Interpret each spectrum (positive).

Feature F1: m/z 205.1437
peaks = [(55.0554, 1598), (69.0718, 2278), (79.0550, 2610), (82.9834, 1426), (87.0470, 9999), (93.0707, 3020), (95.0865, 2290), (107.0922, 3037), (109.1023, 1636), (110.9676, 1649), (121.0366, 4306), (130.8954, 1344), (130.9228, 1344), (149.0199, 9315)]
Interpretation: Ion formula probably C10H21O4+. Much of the strong signal is not assigned to this ion. It comes off at 23.3 min.

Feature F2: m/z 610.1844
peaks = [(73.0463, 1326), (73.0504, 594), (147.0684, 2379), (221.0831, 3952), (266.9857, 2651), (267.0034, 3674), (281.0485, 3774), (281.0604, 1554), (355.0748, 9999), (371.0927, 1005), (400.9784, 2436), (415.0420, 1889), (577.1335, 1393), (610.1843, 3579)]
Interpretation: Reads as siloxane background ion. It comes off at 23.3 min.

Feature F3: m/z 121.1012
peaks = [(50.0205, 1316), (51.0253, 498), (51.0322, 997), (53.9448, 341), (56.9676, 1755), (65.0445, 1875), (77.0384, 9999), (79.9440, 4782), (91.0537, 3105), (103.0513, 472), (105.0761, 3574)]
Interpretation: Ion formula C9H13+; adduct and structure open. Much of the strong signal is not assigned to this ion. It comes off at 23.3 min.

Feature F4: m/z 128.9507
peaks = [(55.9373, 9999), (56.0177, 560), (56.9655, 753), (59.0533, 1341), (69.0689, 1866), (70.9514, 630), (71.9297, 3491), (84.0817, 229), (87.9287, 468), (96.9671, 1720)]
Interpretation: Reads as inorganic or metal-containing ion. It comes off at 23.3 min.

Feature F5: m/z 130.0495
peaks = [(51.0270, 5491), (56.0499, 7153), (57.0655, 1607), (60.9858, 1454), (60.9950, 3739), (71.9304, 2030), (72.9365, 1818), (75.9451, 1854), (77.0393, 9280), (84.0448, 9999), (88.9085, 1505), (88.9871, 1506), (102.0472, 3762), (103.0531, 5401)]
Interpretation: Ion formula C5H8NO3+; adduct and structure open. It comes off at 23.3 min.

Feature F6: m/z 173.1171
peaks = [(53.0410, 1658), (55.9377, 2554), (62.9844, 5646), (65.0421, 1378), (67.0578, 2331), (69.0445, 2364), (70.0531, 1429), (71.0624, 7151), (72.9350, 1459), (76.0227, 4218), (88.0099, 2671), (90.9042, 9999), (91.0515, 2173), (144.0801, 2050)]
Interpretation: No annotation. It comes off at 23.4 min.

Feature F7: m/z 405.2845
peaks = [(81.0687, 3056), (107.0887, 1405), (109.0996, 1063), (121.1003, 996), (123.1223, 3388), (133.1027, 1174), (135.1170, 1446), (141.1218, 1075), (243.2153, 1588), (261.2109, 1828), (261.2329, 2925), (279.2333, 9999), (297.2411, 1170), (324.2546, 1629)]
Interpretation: Small ions: 135.1170 C10H15+, 133.1027 C10H13+. It comes off at 23.4 min.

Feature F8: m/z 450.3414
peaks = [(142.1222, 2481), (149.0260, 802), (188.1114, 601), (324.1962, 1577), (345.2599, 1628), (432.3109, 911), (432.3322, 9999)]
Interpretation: Losses from the precursor: H2O to 432.3322. Ranked ion formulas (unconfirmed): C23H48NO7+, score 0.89; C27H48NO2S+, score 0.08. The first would be C23H47NO7 as [M+H]+. Under C23H48NO7+: assigned ions: 432.3322 C23H46NO6+, 142.1222 C8H16NO+. It comes off at 23.4 min.

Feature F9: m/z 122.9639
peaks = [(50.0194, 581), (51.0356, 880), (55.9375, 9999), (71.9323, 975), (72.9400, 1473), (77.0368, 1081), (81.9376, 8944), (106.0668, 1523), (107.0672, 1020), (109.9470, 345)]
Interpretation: Reads as inorganic or metal-containing ion. It comes off at 23.4 min.

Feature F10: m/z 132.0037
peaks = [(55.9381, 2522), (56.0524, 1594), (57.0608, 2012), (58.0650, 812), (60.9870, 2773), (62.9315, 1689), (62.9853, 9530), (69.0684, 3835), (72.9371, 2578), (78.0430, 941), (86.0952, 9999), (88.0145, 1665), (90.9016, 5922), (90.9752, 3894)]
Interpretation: Reads as inorganic or metal-containing ion. It comes off at 23.4 min.

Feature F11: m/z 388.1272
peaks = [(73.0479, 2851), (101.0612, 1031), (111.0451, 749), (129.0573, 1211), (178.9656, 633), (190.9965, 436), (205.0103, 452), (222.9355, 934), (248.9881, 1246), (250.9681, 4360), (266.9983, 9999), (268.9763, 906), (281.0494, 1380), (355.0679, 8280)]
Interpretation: Small ions: 111.0451 C6H7O2+, 101.0612 C5H9O2+. It comes off at 23.4 min.

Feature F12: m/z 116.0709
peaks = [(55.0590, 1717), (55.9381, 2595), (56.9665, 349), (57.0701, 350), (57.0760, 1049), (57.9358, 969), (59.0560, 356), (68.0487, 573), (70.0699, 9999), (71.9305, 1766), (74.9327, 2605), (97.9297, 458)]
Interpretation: Ion formula C5H10NO2+; adduct and structure open. Much of the strong signal is not assigned to this ion. It comes off at 23.4 min.

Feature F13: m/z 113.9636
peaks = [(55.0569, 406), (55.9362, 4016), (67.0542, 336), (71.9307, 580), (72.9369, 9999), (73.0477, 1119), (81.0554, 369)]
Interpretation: Reads as inorganic or metal-containing ion. It comes off at 23.5 min.

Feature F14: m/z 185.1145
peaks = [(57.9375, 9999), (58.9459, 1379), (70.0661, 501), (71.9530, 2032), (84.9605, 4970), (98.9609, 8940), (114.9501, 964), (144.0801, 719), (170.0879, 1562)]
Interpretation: Reads as inorganic or metal-containing ion. It comes off at 23.5 min.

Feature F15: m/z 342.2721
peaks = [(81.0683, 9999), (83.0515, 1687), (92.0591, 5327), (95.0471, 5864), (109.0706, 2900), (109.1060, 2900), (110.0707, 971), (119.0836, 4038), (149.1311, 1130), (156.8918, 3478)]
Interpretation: Ion formula probably C20H37O4+. The selected precursor is its M+1 isotope peak. It comes off at 23.5 min.

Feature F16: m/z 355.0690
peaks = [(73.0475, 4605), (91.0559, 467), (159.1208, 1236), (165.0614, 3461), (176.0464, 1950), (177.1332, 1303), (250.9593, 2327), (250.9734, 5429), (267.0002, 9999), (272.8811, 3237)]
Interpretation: Reads as siloxane background ion. It comes off at 23.5 min.

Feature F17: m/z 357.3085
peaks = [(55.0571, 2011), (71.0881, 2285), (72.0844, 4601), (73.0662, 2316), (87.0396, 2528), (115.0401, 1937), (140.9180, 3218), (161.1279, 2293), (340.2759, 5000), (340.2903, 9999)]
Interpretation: Small ions: 115.0401 C5H7O3+, 73.0662 C4H9O+. It comes off at 23.6 min.

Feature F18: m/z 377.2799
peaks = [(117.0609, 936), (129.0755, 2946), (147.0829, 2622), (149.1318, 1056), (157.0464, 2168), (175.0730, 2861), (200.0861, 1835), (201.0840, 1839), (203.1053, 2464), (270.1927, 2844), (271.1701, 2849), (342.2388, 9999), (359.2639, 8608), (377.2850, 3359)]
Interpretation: Ion formula probably C22H37N2O3+. It comes off at 23.6 min.

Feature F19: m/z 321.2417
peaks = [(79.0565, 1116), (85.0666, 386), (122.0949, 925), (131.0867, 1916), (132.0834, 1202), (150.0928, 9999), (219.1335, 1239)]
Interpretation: Small ions: 131.0867 C10H11+. It comes off at 23.7 min.

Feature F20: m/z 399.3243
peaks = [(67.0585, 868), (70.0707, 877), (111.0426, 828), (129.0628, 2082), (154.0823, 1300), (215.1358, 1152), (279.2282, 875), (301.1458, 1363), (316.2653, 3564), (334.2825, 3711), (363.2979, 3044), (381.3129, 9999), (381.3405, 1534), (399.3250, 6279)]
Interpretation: Ion formula probably C27H43O2+. The call may need more than this one scan. It comes off at 23.7 min.

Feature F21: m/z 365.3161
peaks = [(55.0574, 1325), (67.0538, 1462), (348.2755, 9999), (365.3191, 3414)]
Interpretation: Ion formula C22H41N2O2+; adduct and structure open. Another ion of the same compound would help confirm this. It comes off at 23.7 min.

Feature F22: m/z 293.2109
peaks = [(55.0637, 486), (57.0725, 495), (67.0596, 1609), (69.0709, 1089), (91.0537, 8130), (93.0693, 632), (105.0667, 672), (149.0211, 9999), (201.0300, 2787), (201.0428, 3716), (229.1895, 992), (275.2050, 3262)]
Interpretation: Ion formula probably C18H29O3+. It comes off at 23.8 min.

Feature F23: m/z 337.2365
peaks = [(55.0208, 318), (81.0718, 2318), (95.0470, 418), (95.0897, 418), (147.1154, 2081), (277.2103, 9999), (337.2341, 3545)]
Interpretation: Ion formula probably C20H33O4+. Much of the strong signal is not assigned to this ion. It comes off at 23.8 min.

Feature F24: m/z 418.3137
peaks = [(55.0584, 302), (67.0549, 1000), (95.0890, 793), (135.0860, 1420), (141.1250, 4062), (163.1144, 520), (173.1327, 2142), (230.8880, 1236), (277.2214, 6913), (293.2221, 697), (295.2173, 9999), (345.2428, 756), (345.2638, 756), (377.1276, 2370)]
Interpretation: Small ions: 173.1327 C13H17+, 67.0549 C5H7+. It comes off at 23.8 min.

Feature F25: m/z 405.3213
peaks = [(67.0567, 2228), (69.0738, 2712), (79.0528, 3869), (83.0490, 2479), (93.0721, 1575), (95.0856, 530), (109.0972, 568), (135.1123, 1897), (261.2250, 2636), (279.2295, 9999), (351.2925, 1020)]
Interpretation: Ion formula probably C22H45O6+. It comes off at 23.9 min.

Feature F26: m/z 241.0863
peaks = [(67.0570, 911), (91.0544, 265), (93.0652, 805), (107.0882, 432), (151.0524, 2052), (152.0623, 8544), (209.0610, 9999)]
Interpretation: Ion C15H13O3+, likely [M+H]+ of C15H12O3; structure open. It comes off at 23.9 min.
Peaks:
152.0623 = C12H8+•
209.0610 = C14H9O2+

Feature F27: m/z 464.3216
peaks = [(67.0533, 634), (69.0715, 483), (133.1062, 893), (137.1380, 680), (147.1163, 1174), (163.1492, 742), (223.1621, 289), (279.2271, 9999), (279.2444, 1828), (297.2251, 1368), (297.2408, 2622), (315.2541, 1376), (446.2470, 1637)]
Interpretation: Ion formula probably C23H46NO8+. It comes off at 24.0 min.

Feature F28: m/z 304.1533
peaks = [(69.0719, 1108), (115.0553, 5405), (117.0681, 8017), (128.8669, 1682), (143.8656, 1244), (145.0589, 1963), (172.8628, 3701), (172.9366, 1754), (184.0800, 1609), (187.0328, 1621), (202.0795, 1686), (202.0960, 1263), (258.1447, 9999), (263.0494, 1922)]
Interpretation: Ion formula probably C17H22NO4+. Much of the strong signal is not assigned to this ion. It comes off at 24.0 min.

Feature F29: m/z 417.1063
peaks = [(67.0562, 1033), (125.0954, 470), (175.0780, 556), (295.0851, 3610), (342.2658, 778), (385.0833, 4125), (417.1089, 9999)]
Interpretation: Losses from the precursor: CH4O to 385.0833. Ranked ion formulas (unconfirmed): C14H25O12S+, score 0.29. It comes off at 24.1 min.

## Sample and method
Source given for the study: vinegar
Mass spectrometer: Agilent 5977B,  TripleTOF5600
Material: commercial vinegar
Project: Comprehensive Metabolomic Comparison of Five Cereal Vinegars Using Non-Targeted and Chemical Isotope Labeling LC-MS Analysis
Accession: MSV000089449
